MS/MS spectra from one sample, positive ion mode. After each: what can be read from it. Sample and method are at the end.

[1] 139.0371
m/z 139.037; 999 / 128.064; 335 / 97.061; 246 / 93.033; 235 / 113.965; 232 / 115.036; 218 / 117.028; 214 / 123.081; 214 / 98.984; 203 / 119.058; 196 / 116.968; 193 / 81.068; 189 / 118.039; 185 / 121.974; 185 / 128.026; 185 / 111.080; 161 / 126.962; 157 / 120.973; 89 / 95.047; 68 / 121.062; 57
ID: Mass differences fit CO2 to 95.047. tR 49 s.

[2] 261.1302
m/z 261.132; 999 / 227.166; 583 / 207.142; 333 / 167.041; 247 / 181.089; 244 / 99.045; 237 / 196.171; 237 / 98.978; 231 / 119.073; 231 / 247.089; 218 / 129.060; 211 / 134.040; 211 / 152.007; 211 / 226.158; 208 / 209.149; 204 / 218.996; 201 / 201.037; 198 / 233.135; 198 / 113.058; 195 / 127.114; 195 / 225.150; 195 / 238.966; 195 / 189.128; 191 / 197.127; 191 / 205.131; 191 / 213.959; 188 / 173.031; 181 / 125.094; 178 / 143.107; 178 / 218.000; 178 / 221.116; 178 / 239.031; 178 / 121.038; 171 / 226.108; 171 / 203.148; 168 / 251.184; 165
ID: Mass differences fit CO to 233.135. tR 65 s.

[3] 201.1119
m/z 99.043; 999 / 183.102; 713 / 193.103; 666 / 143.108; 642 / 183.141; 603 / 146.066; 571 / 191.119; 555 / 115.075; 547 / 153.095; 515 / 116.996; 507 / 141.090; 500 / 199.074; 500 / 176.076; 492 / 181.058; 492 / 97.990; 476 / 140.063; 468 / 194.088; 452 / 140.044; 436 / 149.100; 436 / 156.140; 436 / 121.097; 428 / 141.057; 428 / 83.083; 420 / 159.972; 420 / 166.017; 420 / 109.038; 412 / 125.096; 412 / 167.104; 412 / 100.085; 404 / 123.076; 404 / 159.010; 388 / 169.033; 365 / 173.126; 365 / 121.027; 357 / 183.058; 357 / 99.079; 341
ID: The ion is C10H17O4+. Some main peaks are unassigned, so the spectrum may be mixed. tR 113 s.

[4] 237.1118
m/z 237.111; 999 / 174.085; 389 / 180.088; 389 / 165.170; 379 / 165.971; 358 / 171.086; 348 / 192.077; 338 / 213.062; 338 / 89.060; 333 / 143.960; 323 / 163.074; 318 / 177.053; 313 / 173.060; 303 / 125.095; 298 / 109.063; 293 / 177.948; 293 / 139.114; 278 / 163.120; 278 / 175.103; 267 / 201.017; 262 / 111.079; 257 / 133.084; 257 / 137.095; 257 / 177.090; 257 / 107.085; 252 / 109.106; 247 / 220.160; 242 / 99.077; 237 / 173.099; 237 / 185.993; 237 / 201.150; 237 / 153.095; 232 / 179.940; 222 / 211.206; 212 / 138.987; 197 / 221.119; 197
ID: Tentative composition C13H17O4+. The call may need more than this one scan. Some main peaks are unassigned, so the spectrum may be mixed. tR 119 s.

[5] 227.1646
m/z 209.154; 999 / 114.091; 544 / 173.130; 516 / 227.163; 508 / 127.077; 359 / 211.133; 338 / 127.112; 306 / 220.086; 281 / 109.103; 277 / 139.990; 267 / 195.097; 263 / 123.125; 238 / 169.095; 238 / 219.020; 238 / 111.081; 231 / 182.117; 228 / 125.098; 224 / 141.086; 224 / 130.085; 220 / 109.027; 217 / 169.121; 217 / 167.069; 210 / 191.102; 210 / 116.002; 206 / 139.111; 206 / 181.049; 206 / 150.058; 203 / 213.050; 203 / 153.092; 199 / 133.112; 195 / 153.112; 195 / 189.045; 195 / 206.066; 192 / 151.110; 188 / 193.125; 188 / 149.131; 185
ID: The ion is C13H23O3+. Some main peaks are unassigned, so the spectrum may be mixed. tR 120 s.

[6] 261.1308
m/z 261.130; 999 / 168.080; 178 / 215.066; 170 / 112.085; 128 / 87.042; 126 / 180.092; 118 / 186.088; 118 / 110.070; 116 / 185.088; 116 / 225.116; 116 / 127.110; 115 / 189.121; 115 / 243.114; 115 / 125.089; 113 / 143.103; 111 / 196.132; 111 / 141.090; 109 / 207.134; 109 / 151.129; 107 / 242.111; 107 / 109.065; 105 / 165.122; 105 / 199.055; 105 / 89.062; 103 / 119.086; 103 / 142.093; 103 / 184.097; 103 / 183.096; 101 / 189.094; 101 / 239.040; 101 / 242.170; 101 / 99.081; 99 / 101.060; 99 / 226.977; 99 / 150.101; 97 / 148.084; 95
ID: Tentative composition C10H22NaO6+. Another ion of the same compound would help confirm this. Some main peaks are unassigned, so the spectrum may be mixed. tR 128 s.

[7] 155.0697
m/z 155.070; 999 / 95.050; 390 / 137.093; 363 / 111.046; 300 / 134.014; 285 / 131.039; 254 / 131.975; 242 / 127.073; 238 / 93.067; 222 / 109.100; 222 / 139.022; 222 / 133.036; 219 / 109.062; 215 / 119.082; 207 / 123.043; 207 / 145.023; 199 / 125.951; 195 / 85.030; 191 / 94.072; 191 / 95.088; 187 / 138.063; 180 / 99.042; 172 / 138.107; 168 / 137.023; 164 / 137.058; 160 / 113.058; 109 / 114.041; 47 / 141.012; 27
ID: Tentative composition C8H11O3+. Some main peaks are unassigned, so the spectrum may be mixed. tR 143 s.

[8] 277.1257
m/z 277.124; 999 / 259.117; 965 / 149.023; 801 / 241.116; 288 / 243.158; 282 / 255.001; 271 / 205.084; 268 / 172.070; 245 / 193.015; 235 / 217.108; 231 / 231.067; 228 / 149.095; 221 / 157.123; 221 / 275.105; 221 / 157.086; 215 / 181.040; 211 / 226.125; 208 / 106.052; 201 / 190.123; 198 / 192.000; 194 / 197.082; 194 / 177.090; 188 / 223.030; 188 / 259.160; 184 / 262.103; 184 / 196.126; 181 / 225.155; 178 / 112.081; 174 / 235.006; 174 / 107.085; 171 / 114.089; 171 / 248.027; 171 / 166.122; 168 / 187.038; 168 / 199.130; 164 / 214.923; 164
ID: Not annotated. tR 146 s.

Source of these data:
Listed for the study as a whole: Homo sapiens, environmental samples
Instrument: maXis
Study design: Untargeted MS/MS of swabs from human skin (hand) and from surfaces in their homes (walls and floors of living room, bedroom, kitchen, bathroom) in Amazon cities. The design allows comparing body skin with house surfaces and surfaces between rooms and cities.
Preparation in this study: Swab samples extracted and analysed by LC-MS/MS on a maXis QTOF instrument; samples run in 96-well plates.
Sample: material: house wall surface
Dataset: Amazon skin and environmental samples
Keywords: Amazon, skin, environment
MassIVE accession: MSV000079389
